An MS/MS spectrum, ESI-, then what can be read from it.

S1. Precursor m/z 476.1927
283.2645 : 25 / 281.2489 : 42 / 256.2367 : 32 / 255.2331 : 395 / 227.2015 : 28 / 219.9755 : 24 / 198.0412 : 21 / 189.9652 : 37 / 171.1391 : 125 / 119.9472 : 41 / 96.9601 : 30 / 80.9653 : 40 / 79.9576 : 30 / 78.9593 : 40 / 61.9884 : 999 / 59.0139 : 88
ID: Fragments with one fitting formula: 171.1391 C10H19O2-, 59.0139 C2H3O2-. Observed at 0.7 min. Collision energy 77.

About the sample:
Sample origin: Mus musculus
Acquired on: Thermo orbitrap exploris 240
Study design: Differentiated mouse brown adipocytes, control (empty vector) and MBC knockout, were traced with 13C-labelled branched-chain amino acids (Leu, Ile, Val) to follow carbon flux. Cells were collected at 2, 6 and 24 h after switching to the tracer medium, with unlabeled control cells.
Treatment: unlabeled BCAA
Genotype: control (empty vector)
Material: differentiated brown adipocytes
Run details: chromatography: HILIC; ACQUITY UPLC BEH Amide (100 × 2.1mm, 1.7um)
Dataset: 13C BCAA tracing in differentiated brown adipocyte
Accession: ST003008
